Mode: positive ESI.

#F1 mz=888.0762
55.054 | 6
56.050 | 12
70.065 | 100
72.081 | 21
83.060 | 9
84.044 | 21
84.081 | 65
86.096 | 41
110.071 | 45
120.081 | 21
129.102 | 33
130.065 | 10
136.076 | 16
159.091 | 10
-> Small ions: 159.091 C10H11N2+, 136.076 C8H10NO+, 130.065 C9H8N+, 110.071 C5H8N3+, 86.096 C5H12N+, 84.081 C5H10N+, 84.044 C4H6NO+, 83.060 C4H7N2+, 72.081 C4H10N+, 70.065 C4H8N+, 56.050 C3H6N+, 55.054 C4H7+. Often a marker: 136.076 (tyrosine immonium), 110.071 (histidine immonium), 86.096 (leucine or isoleucine immonium); isomers are possible. Elutes at 294 s.

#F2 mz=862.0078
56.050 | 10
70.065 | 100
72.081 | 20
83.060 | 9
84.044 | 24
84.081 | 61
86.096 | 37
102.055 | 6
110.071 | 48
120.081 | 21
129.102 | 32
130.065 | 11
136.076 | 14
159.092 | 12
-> Small ions: 159.092 C10H11N2+, 136.076 C8H10NO+, 130.065 C9H8N+, 110.071 C5H8N3+, 102.055 C4H8NO2+, 86.096 C5H12N+, 84.081 C5H10N+, 84.044 C4H6NO+, 83.060 C4H7N2+, 72.081 C4H10N+, 70.065 C4H8N+, 56.050 C3H6N+. Often a marker: 110.071 (histidine immonium), 86.096 (leucine or isoleucine immonium), 84.081 (lysine or pipecolate immonium); isomers are possible. Elutes at 294 s.

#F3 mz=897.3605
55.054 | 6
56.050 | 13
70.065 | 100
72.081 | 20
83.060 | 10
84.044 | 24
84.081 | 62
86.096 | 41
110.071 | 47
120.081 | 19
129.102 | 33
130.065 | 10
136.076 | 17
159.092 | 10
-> Small ions: 159.092 C10H11N2+, 136.076 C8H10NO+, 130.065 C9H8N+, 110.071 C5H8N3+, 86.096 C5H12N+, 84.081 C5H10N+, 84.044 C4H6NO+, 83.060 C4H7N2+, 72.081 C4H10N+, 70.065 C4H8N+, 56.050 C3H6N+, 55.054 C4H7+. Often a marker: 136.076 (tyrosine immonium), 110.071 (histidine immonium), 86.096 (leucine or isoleucine immonium); isomers are possible. Elutes at 294 s.

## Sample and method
Species: Mus musculus
Acquired on: Q Exactive
Preparation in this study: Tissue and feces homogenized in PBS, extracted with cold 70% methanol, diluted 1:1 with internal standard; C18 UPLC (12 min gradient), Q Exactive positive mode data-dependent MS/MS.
Extract: 70% methanol
Material: liver
Genotype: wild type
Project: BAAT knockout mouse metabolome
Keywords: Mouse, bile acid, BAAT
Repository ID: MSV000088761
